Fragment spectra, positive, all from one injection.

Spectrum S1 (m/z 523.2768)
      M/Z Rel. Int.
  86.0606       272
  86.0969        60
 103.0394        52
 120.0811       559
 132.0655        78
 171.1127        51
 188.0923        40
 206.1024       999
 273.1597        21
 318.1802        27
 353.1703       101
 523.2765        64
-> Fragments with one fitting formula: 171.1127 C8H15N2O2+, 132.0655 C5H10NO3+, 120.0811 C8H10N+, 103.0394 C4H7O3+, 86.0969 C5H12N+, 86.0606 C4H8NO+. Often a marker: 120.0811 (phenylalanine immonium); isomers are possible. Tentative formulas, best first: C25H39N4O8+ (score 0.28, explains 96%). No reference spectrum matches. tR 3.3 min.

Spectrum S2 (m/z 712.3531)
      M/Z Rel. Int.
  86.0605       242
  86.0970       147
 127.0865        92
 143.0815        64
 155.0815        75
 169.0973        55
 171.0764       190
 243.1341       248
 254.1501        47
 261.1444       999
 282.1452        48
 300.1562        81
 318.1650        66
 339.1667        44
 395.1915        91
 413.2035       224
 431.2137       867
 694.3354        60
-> Fragments with one fitting formula: 171.0764 C7H11N2O3+, 169.0973 C8H13N2O2+, 155.0815 C7H11N2O2+, 143.0815 C6H11N2O2+, 127.0865 C6H11N2O+, 86.0970 C5H12N+, 86.0605 C4H8NO+. No formula scored well. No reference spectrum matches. tR 3.3 min.

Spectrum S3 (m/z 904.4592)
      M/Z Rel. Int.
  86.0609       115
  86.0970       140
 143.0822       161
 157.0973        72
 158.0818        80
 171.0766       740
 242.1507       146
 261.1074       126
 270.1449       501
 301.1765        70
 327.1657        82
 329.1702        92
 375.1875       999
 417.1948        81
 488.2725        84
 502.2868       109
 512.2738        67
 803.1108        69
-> Fragments with one fitting formula: 171.0766 C7H11N2O3+, 158.0818 C7H12NO3+, 157.0973 C7H13N2O2+, 143.0822 C6H11N2O2+, 86.0970 C5H12N+. No formula scored well. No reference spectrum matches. tR 3.3 min.

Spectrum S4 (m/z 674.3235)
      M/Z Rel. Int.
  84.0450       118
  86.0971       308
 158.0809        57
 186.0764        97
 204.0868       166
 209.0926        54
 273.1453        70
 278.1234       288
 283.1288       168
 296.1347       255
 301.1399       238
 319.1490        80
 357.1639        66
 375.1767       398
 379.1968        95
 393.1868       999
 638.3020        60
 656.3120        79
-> Fragments with one fitting formula: 158.0809 C7H12NO3+. No formula scored well. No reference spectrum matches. tR 3.4 min.

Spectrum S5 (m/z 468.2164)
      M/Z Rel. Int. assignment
  86.0970       222 C5H12N+
 104.0534       606 C4H10NS+
 120.0810       572 C8H10N+
 181.0971       145 C9H13N2O2+
 183.1140        67 C9H15N2O2+
 201.1060       248 C9H17N2OS+
 217.1327       130
 222.1127       172 C12H16NO3+
 229.1007       170
 240.1227       355 C12H18NO4+
 250.1091        80
 307.7374        83
 307.7674       107
 319.1640       250
 337.1372        81 C20H21N2OS+
 337.1757       999 C17H25N2O5+
 450.2055       145 C22H32N3O5S+ (H2O lost)
 468.2188       379 C22H34N3O6S+ (precursor)
-> Best ion formula, uncertain: C22H34N3O6S+. Confidence 0.87. tR 3.4 min.

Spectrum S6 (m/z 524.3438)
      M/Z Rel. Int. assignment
  86.0968        23
  98.0603        36
 126.0551        52 C6H8NO2+
 171.1492        53 C9H19N2O+
 195.1132        40 C10H15N2O2+
 199.1439        34
 227.1382        63
 229.1546       615 C11H21N2O3+
 307.7425        20
 307.8002        20
 326.2074       999 C16H28N3O4+
-> C26H46N5O6+; most likely C26H45N5O6 as [M+H]+. No structure assigned. Likely class: Polypeptides. Confidence 0.90. tR 3.4 min.
Possible structures for C26H45N5O6 [M+H]+ (probability): 13% CC(C)CC(NC(=O)C1CCCN1C(=O)C1CCCN1C(=O)C(NC(=O)C(N)C(C)C)C(C)C)C(=O)O (in silico) | 5% CCC(C)C(NC(=O)C1CCCN1C(=O)C1CCCN1C(=O)C(NC(=O)C(N)C(C)C)C(C)C)C(=O)O (in silico) | 82% other

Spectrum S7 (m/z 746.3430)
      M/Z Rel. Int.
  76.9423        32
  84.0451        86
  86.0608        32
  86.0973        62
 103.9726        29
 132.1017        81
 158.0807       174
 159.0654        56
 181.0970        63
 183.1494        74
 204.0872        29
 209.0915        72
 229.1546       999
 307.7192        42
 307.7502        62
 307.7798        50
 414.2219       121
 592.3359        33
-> Fragments with one fitting formula: 159.0654 C7H11O4+, 132.1017 C6H14NO2+. No formula scored well. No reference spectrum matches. tR 3.4 min.

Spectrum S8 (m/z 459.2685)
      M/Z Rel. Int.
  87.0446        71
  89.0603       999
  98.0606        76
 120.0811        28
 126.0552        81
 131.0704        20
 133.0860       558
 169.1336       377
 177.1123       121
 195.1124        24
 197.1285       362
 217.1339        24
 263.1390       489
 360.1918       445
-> Fragments with one fitting formula: 169.1336 C9H17N2O+, 133.0860 C6H13O3+, 126.0552 C6H8NO2+, 98.0606 C5H8NO+, 89.0603 C4H9O2+, 87.0446 C4H7O2+. Often a marker: 133.0860 (polyethylene glycol unit), 89.0603 (polyethylene glycol unit); isomers are possible. No formula scored well. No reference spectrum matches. tR 3.5 min.

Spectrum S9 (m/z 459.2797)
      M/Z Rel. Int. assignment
  87.0446        68 C4H7O2+
  89.0603       999 C4H9O2+ (*CCOCCO)
  98.0604        22
 131.0704        21
 133.0861       601 C6H13O3+ (*CCOCCOCCO)
 169.1336       110
 177.1122       149 C8H17O4+ (*CCOCCOCCOCCO)
 197.1285        98
 263.1390       135
 360.1919       119
-> Likely decaethylene glycol, OCCOCCOCCOCCOCCOCCOCCOCCOCCOCCO (C20H42O11, [M+H]+). Confidence 0.89. tR 3.5 min.
Possible structures for C20H42O11 [M+H]+ (probability): 89% decaethylene glycol, OCCOCCOCCOCCOCCOCCOCCOCCOCCOCCO | 11% other

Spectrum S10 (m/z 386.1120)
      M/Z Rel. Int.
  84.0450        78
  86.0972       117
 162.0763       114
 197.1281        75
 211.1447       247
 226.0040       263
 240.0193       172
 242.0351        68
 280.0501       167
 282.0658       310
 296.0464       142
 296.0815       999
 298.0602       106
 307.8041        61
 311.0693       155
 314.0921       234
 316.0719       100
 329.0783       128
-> Fragments with one fitting formula: 162.0763 C6H12NO4+, 84.0450 C4H6NO+. No formula scored well. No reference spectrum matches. tR 3.6 min.

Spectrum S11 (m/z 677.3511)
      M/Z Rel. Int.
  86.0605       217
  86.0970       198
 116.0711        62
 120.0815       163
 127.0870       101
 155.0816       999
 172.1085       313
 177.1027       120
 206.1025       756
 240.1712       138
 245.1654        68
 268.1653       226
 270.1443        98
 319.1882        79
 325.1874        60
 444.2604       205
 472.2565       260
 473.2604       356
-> Fragments with one fitting formula: 172.1085 C7H14N3O2+, 155.0816 C7H11N2O2+, 127.0870 C6H11N2O+, 116.0711 C5H10NO2+, 86.0970 C5H12N+, 86.0605 C4H8NO+. Often a marker: 86.0970 (leucine or isoleucine immonium); isomers are possible. Tentative formulas, best first: C32H49N6O10+ (score 0.13, explains 93%). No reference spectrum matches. tR 3.7 min.

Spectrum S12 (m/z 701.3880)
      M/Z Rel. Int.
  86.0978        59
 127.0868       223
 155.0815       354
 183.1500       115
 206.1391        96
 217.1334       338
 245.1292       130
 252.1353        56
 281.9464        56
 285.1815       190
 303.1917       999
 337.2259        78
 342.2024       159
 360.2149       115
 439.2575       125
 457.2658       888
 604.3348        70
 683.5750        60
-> Fragments with one fitting formula: 155.0815 C7H11N2O2+, 127.0868 C6H11N2O+. Tentative formulas, best first: C41H51F2N4O4+ (score 0.48, explains 88%); C38H52F3N4O5+ (score 0.36, explains 88%). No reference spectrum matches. tR 3.8 min.

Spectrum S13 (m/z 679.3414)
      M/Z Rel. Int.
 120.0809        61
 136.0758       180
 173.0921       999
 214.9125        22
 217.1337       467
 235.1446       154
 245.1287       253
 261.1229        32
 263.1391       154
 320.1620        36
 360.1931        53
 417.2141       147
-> Fragments with one fitting formula: 173.0921 C7H13N2O3+, 136.0758 C8H10NO+, 120.0809 C8H10N+. Often a marker: 136.0758 (tyrosine immonium); isomers are possible. Tentative formulas, best first: C32H52N2NaO12+ (score 0.14, explains 93%). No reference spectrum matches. tR 3.8 min.

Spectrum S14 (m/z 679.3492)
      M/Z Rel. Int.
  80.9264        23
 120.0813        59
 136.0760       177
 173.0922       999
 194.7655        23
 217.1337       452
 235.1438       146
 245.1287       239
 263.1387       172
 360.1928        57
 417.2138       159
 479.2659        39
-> Fragments with one fitting formula: 173.0922 C7H13N2O3+, 136.0760 C8H10NO+, 120.0813 C8H10N+. Often a marker: 136.0760 (tyrosine immonium); isomers are possible. No formula scored well. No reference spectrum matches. tR 3.9 min.

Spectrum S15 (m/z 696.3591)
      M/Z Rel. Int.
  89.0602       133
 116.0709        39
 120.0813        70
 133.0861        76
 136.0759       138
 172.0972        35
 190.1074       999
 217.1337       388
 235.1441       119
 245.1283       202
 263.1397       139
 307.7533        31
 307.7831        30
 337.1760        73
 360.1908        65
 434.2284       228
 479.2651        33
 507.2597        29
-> Fragments with one fitting formula: 136.0759 C8H10NO+, 133.0861 C6H13O3+, 120.0813 C8H10N+, 89.0602 C4H9O2+. No formula scored well. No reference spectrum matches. tR 3.9 min.

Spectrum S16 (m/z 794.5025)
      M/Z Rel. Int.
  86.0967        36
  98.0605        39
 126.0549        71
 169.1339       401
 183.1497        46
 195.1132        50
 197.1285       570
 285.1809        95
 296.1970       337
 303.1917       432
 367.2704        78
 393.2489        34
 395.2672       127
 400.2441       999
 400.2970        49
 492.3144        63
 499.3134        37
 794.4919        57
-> Fragments with one fitting formula: 169.1339 C9H17N2O+, 126.0549 C6H8NO2+. No formula scored well. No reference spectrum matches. tR 3.9 min.

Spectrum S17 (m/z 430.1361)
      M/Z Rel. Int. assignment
  81.0339        58  C5H5O+
 183.0548        30
 225.0775        29
 253.0722        35
 271.0830        31
 296.0777       999
 297.0625        83 C14H9N4O4+
 307.6661        29
 307.6956        28
 338.0887        22
 412.1261       101 C19H18N5O6+ (H2O lost)
 430.1351       979 C19H20N5O7+ (precursor)
-> [M+H]+ of C19H19N5O7; best candidate, uncertain: O=c1[nH]c(=O)c2nc(-c3c[nH]c4ccccc34)c(=O)n(CC(O)C(O)C(O)CO)c2[nH]1. Likely class: Pteridines and derivatives. Confidence 0.59. tR 3.9 min.
Possible structures for C19H19N5O7 [M+H]+ (probability): 59% O=c1[nH]c(=O)c2nc(-c3c[nH]c4ccccc34)c(=O)n(CC(O)C(O)C(O)CO)c2[nH]1 | 41% other

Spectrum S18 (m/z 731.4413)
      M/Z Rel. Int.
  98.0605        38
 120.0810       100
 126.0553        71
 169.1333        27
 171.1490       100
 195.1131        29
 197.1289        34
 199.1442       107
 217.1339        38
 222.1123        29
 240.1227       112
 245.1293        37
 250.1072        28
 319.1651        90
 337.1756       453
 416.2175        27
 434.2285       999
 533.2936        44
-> Fragments with one fitting formula: 171.1490 C9H19N2O+, 126.0553 C6H8NO2+, 120.0810 C8H10N+. No formula scored well. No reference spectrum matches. tR 3.9 min.

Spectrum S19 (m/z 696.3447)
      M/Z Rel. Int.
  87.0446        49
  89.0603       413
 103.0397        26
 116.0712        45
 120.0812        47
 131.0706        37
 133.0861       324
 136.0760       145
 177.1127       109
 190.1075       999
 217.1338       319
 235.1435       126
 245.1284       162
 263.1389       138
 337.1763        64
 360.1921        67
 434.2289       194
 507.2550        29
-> Fragments with one fitting formula: 136.0760 C8H10NO+, 133.0861 C6H13O3+, 89.0603 C4H9O2+. Often a marker: 133.0861 (polyethylene glycol unit), 89.0603 (polyethylene glycol unit); isomers are possible. No formula scored well. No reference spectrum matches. tR 3.9 min.

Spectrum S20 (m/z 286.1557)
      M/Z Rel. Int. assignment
  98.0605       123 C5H8NO+
 120.0810       575 C8H10N+
 154.0736        23
 217.1335        47 C13H17N2O+ (C3H3NO lost)
 245.1284       999 C14H17N2O2+ (C2H3N lost)
-> Best ion formula, uncertain: C16H20N3O2+. Confidence 0.79. tR 4.0 min.

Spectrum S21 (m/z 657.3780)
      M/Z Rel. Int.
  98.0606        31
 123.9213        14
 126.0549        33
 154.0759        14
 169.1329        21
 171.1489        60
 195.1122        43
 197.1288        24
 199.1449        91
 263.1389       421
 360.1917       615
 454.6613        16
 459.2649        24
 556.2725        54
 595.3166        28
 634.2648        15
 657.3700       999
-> Fragments with one fitting formula: 171.1489 C9H19N2O+, 126.0549 C6H8NO2+, 98.0606 C5H8NO+. No formula scored well. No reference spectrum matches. tR 4.0 min.

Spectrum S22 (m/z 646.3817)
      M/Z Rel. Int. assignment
  86.0971        86 C5H12N+
  98.0606       223 C5H8NO+
 120.0811       285 C8H10N+
 126.0551       203 C6H8NO2+
 169.1336       616 C9H17N2O+
 195.1124        80 C10H15N2O2+
 197.1284       549 C10H17N2O2+
 217.1336       509 C13H17N2O+
 245.1281       328 C14H17N2O2+
 294.1804        65
 335.1962       109 C18H27N2O4+
 342.1817        82 C19H24N3O3+
 353.2081        92 C18H29N2O5+
 432.2477        92
 441.2505        60 C24H33N4O4+
 450.2600       222 C23H36N3O6+
 547.3126       999 C28H43N4O7+ (C5H9NO lost)
 646.3831       587 C33H52N5O8+ (precursor)
-> Best ion formula, uncertain: C33H52N5O8+. Confidence 0.83. tR 4.0 min.

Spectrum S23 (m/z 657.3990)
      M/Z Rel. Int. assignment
  98.0606        42 C5H8NO+
 126.0550        60 C6H8NO2+
 167.1177        23
 169.1336        46 C9H17N2O+
 171.1492       102 C9H19N2O+
 195.1129        42 C10H15N2O2+
 197.1285        53 C10H17N2O2+
 199.1441       125 C10H19N2O2+
 263.1390       571 C14H19N2O3+
 296.1969        20
 360.1917       999 C19H26N3O4+
 459.2601        54 C24H35N4O5+
-> Likely CC(C)C(N)C(=O)NC(C(=O)NC(C(=O)N1CCCC1C(=O)N1CCCC1C(=O)NC(Cc1ccccc1)C(=O)O)C(C)C)C(C)C or a close isomer (C34H52N6O7, [M+H]+). Confidence 0.72. tR 4.0 min.
Possible structures for C34H52N6O7 [M+H]+ (probability): 72% CC(C)C(N)C(=O)NC(C(=O)NC(C(=O)N1CCCC1C(=O)N1CCCC1C(=O)NC(Cc1ccccc1)C(=O)O)C(C)C)C(C)C | 28% other

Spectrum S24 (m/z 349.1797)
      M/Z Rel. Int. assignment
  83.0859        64  C6H11+
  93.0703        58   C7H9+
  97.0654        44  C6H9O+
 107.0857        37
 116.0168       240 C4H6NOS+
 135.1170       107 C10H15+
 144.0116       204 C5H6NO2S+
 153.1274       999 C10H17O+
 162.0220       586 C5H8NO3S+
 228.1418       138 C12H22NOS+
 246.1520        67 C12H24NO2S+
 256.1363        64 C13H22NO2S+ (C2H7NO3 lost)
 307.8271        56
 307.8663        49
 307.8957        37
 314.1418        47 C15H24NO4S+ (H2O + NH3 lost)
 332.1505        53
 349.1795        78 C15H29N2O5S+ (precursor)
-> C15H29N2O5S+; most likely C15H28N2O5S as [M+H]+. No structure assigned. Confidence 0.76. tR 4.5 min.

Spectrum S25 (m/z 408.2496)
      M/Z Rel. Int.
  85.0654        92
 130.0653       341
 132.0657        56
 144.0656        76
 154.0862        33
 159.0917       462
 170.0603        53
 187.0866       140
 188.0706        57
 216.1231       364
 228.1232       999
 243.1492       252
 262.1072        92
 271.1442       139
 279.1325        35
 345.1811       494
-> Tentative formulas, best first: C21H34N3O5+ (score 0.71, explains 91%). If right, neutral C21H33N3O5, [M+H]+. Under C21H34N3O5+: fragments: 345.1811 C19H25N2O4+, 262.1072 C14H16NO4+, 243.1492 C15H19N2O+, 228.1232 C11H18NO4+, 216.1231 C10H18NO4+, 188.0706 C11H10NO2+, 187.0866 C11H11N2O+, 170.0603 C11H8NO+, 159.0917 C10H11N2+, 144.0656 C6H10NO3+, 132.0657 C5H10NO3+, 130.0653 C9H8N+, 85.0654 C5H9O+. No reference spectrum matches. tR 4.9 min.

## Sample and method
Source: Pseudomonas sp.
Instrument: Q-Exactive
Strain: SVMP4
Project: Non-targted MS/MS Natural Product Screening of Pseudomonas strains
